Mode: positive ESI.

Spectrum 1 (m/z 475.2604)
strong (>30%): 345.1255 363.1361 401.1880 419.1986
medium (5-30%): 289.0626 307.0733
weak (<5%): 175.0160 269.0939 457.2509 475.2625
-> Ranked ion formulas (unconfirmed): C27H40O5P+ (100% of fragment height); C26H39N2O4S+ (97% of fragment height); C29H35N2O4+ (97% of fragment height). Neutral losses: C4H8 to 419.1986. tR 1453 s.

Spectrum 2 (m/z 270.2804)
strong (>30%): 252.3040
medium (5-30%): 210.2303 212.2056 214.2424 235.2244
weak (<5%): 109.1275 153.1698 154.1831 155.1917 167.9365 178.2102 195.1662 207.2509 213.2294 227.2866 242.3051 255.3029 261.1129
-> Ion formula probably C17H36NO+. A better scan would help confirm this. Much of the strong signal is not assigned to this ion. tR 1476 s.

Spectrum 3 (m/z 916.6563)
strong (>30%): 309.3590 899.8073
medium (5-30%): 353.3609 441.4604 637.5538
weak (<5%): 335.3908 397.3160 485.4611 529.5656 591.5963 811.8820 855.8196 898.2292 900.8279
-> Ion formula probably C46H94NO16+. A better scan would help confirm this. Much of the strong signal is not assigned to this ion. tR 1431 s.

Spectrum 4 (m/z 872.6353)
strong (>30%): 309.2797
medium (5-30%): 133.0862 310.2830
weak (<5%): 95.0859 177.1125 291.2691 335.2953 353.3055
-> Likely formula C44H86O15 ([M+NH4]+, ion C44H90NO15+). tR 1445 s.
Structure candidates for C44H86O15 [M+NH4]+, most likely first: CCCCCCCCC=CCCCCCCCC(=O)OCCOCCOCCOCCOCCOCCOCCOCCOCCOCCOCCOCCOCCO (in silico), p=20% | none of these, p=80%
Fragment ions: 133.0862 C6H13O3+ | 309.2797 C20H37O2+

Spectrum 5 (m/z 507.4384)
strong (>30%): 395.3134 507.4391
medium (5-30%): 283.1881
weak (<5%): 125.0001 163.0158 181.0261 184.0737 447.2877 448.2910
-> Ranked ion formulas (unconfirmed): C30H60NaO4+ (80% of fragment height). tR 1472 s.

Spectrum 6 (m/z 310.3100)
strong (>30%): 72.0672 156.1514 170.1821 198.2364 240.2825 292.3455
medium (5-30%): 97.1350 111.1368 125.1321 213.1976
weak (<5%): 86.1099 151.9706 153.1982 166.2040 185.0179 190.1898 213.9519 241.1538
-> Composition C20H40NO+; not identified further. Much of the strong signal is not assigned to this ion. tR 1455 s.

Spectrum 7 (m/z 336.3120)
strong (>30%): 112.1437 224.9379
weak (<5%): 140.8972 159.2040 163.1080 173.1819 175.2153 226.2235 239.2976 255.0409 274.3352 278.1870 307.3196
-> Composition C19H38N5+; not identified further. A better scan would help confirm this. Much of the strong signal is not assigned to this ion. tR 1442 s.

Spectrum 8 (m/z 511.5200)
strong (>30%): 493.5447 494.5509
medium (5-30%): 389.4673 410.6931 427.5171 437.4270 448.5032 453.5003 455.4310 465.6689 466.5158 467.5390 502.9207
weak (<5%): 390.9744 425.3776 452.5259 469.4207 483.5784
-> Ion formula probably C32H67N2O2+. A better scan would help confirm this. Much of the strong signal is not assigned to this ion. tR 1489 s.

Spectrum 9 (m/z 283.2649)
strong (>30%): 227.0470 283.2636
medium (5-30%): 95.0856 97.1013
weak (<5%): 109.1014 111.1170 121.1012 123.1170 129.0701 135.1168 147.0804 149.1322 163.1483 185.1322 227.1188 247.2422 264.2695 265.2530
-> Likely formula C18H34O2 ([M+H]+, ion C18H35O2+). tR 1447 s.

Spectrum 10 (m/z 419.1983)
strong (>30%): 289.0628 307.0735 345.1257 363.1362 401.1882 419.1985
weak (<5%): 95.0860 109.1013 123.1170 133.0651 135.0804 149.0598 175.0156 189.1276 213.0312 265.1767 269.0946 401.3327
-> Ion formula probably C23H32O5P+. tR 1460 s.
Fragment ions: 289.0628 C15H14O4P+ | 307.0735 C15H16O5P+ | 345.1257 C19H22O4P+ | 363.1362 C19H24O5P+ | 401.1882 C23H30O4P+ | 419.1985 C23H32O5P+ (precursor)

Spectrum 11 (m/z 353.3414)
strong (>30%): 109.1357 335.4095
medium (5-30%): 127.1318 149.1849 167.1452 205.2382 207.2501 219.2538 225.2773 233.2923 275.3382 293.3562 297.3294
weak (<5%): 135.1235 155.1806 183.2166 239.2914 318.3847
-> Composition C23H45O2+; not identified further. A better scan would help confirm this. Much of the strong signal is not assigned to this ion. tR 1474 s.

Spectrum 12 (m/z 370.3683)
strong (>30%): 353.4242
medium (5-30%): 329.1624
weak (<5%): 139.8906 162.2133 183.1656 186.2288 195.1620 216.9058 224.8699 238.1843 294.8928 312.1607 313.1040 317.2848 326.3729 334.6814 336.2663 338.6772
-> Ion formula probably C23H48NO2+. A better scan would help confirm this. Much of the strong signal is not assigned to this ion. tR 1482 s.

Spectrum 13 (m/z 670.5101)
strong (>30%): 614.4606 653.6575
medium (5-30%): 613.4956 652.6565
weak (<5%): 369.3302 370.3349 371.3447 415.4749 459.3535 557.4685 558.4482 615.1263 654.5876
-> Reads as inorganic or metal-containing ion. A better scan would help confirm this. tR 1483 s.

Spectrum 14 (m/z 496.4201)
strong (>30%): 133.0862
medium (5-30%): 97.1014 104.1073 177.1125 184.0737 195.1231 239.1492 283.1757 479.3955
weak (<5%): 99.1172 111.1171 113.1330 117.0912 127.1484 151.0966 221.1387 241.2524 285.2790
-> Tentatively 3,6,9,12,15,18-Hexaoxadotriacontan-1-ol, CCCCCCCCCCCCCCOCCOCCOCCOCCOCCOCCO or a related isomer (C26H54O7, [M+NH4]+). Likely class: Organooxygen compounds. tR 1464 s.
Structure candidates for C26H54O7 [M+NH4]+, most likely first: 3,6,9,12,15,18-Hexaoxadotriacontan-1-ol, CCCCCCCCCCCCCCOCCOCCOCCOCCOCCOCCO, p=41% | CCCCCCCCCCCCC(C)OCCOCCOCCOCCOCCOCCO (in silico), p=7% | none of these, p=52%
Fragment ions: 97.1014 C7H13+ | 111.1171 C8H15+ | 117.0912 C6H13O2+ | 195.1231 C8H19O5+ | 239.1492 C10H23O6+ | 283.1757 C12H27O7+ | 479.3955 C26H55O7+

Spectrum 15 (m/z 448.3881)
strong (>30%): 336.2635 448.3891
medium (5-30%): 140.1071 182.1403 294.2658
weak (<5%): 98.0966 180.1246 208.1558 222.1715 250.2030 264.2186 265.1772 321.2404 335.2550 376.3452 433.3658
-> Ranked ion formulas (unconfirmed): C27H50N3O2+ (100% of fragment height). tR 1464 s.

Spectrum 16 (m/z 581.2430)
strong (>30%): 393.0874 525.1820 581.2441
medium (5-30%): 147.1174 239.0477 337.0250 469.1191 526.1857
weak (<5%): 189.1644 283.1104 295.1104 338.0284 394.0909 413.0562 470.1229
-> Neutral losses: C4H8 to 525.1820. Small ions: 147.1174 C11H15+. tR 1430 s.

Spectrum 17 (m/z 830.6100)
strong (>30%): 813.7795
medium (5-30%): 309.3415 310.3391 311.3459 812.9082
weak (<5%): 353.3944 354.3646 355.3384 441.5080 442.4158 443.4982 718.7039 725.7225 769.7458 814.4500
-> Ion formula probably C42H86NO14+. The selected precursor is its M+2 isotope peak. tR 1468 s.

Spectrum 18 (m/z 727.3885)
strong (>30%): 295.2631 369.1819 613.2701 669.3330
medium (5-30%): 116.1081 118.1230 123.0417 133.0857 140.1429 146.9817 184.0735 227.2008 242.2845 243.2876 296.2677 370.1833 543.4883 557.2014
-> Small ions: 140.1429 C9H18N+, 118.1230 C6H16NO+, 116.1081 C6H14NO+. tR 1477 s.

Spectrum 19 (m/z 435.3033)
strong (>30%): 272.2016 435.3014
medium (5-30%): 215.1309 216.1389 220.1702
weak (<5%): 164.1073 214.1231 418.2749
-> Likely formula C28H38N2O2 ([M+H]+, ion C28H39N2O2+). tR 1446 s.
Fragment ions: 216.1389 C14H18NO+ | 220.1702 C14H22NO+ | 272.2016 C18H26NO+ | 435.3014 C28H39N2O2+ (precursor)

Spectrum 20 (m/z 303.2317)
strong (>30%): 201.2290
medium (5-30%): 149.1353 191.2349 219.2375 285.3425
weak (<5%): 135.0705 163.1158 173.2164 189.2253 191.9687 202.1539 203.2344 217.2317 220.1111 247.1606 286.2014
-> Ion formula probably C20H31O2+. A better scan would help confirm this. Much of the strong signal is not assigned to this ion. tR 1454 s.

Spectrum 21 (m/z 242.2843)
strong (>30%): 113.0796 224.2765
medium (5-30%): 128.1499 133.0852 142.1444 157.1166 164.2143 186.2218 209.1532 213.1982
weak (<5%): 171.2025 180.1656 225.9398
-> Composition C16H36N+; not identified further. tR 1467 s.

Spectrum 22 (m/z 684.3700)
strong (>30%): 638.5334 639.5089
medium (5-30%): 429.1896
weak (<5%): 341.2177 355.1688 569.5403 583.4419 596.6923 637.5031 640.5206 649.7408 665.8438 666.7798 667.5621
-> Reads as siloxane background ion. A better scan would help confirm this. tR 1452 s.

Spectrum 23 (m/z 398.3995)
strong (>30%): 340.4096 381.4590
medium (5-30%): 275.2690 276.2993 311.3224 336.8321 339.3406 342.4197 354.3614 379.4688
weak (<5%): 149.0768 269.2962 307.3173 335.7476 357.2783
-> Ion formula probably C25H52NO2+. A better scan would help confirm this. Much of the strong signal is not assigned to this ion. tR 1483 s.

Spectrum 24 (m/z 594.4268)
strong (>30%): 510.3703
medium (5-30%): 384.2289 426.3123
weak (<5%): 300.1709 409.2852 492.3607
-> Ranked ion formulas (unconfirmed): C34H61NO5P+ (100% of fragment height). tR 1460 s.

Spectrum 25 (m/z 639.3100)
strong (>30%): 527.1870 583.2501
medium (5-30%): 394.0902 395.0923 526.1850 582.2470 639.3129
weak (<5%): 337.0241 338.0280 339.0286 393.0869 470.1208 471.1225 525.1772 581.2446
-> Neutral losses: C4H8 to 583.2501. tR 1450 s.

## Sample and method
Source: Homo sapiens
MS platform: LTQ Orbitrap Velos
Study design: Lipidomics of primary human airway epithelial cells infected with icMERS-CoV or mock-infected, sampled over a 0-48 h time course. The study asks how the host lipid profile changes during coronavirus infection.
This injection: time: 24 h; method: lipidomics LC-MS/MS positive mode, HSS T3 column, LTQ Orbitrap Velos; treatment: mock infection; material: primary human airway epithelial cells
Study: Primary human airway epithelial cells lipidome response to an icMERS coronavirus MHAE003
